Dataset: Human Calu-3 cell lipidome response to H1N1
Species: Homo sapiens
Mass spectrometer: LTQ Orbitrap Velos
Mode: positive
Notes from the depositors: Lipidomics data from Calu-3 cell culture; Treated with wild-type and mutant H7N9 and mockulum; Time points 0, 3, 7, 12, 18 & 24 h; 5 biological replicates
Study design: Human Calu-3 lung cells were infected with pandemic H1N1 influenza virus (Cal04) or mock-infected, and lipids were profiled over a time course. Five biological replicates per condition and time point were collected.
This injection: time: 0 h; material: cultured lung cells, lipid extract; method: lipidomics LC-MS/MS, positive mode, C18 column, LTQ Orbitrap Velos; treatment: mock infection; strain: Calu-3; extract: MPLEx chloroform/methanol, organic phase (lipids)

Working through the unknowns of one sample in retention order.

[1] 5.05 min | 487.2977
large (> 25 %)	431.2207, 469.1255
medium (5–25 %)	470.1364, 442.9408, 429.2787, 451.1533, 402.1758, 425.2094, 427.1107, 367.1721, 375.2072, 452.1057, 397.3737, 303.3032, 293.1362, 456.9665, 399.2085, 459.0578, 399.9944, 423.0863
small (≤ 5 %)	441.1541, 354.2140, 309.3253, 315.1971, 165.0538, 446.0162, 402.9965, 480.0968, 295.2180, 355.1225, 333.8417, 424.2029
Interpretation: Best ion formula, uncertain: C29H44O4P+. A better scan would help confirm this. Some main peaks are unassigned, so the spectrum may be mixed.

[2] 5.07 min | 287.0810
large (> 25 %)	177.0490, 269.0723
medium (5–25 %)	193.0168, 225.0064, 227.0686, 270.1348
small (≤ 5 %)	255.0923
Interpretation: Best ion formula, uncertain: C9H21O6P2+. A better scan would help confirm this. Some main peaks are unassigned, so the spectrum may be mixed.

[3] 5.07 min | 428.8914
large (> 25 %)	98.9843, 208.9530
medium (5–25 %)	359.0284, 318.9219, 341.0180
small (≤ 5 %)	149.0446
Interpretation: [M+H]+ of C9H15Cl6O4P; probably Tris(1,3-dichloro-2-propyl) phosphate, O=P(OC(CCl)CCl)(OC(CCl)CCl)OC(CCl)CCl or a near isomer.
Ranked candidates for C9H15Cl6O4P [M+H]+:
Tris(1,3-dichloro-2-propyl) phosphate, O=P(OC(CCl)CCl)(OC(CCl)CCl)OC(CCl)CCl 0.40
not listed 0.60

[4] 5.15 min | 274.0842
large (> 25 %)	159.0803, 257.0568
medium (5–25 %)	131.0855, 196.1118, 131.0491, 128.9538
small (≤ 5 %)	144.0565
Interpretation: Losses from the precursor: NH3 to 257.0568. Best ion formula, uncertain: C11H17NO5P+.

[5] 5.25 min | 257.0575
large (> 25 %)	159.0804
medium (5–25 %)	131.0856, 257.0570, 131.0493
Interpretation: Losses from the precursor: H3PO4 to 159.0804. Fragments with one fitting formula: 131.0856 C10H11+. Candidate ion formulas, none certain: C11H14O5P+ 0.83; C13H14KO3+ 0.09. Top candidate: [M+H]+ of C11H13O5P. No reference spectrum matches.

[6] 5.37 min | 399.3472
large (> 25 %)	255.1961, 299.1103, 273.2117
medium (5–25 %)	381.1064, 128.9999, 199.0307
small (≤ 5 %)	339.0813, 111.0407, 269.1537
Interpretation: C24H47O4+; most likely C24H46O4 as [M+H]+. No structure assigned. Some main peaks are unassigned, so the spectrum may be mixed.

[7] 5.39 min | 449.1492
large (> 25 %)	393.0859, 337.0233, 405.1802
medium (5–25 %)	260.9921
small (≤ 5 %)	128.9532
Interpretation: Losses from the precursor: C4H8 to 393.0859. Best ion formula, uncertain: C19H31O8P2+. A better scan would help confirm this.
Ranked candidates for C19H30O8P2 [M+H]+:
CC(C)(C)c1ccc(OP2(=O)OCC3(COP(=O)(O)OC3)CO2)c(C(C)(C)C)c1 0.32
not listed 0.68

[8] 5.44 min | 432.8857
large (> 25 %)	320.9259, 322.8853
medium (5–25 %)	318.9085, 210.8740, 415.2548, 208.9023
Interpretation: Reads as inorganic or metal-containing ion. A better scan would help confirm this.

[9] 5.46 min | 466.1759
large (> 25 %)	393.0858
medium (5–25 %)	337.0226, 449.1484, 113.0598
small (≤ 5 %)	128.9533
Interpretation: Losses from the precursor: NH3 to 449.1484. Best ion formula, uncertain: C19H34NO8P2+. Another ion of the same compound would help confirm this.

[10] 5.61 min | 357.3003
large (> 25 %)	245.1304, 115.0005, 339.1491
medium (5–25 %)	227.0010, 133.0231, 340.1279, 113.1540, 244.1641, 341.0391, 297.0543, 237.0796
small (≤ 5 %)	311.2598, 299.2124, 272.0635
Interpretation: Ion formula C21H41O4+; adduct and structure open. A better scan would help confirm this. Some main peaks are unassigned, so the spectrum may be mixed.

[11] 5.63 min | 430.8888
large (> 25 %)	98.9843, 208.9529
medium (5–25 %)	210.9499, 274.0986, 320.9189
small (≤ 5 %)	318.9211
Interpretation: Reads as inorganic or metal-containing ion.

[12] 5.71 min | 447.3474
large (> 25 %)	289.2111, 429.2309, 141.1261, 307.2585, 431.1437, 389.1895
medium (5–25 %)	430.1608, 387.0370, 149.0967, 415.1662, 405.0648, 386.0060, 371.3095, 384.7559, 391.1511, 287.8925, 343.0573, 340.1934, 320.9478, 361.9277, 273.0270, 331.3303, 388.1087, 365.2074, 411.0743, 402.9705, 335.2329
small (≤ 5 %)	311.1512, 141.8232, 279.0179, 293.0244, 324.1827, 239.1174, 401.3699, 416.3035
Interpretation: Best ion formula, uncertain: C28H47O4+. Some main peaks are unassigned, so the spectrum may be mixed.

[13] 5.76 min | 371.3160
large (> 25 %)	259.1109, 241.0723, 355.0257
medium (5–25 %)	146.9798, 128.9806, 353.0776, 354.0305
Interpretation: Ion formula C22H43O4+; adduct and structure open. A better scan would help confirm this. Some main peaks are unassigned, so the spectrum may be mixed.

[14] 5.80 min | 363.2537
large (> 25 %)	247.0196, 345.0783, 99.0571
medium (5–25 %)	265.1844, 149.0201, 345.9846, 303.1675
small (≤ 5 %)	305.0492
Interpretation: Ion formula C22H35O4+; adduct and structure open. A better scan would help confirm this. Some main peaks are unassigned, so the spectrum may be mixed.

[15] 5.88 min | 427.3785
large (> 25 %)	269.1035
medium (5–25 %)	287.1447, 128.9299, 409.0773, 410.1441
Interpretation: Ion formula C26H51O4+; adduct and structure open. A better scan would help confirm this. Some main peaks are unassigned, so the spectrum may be mixed.
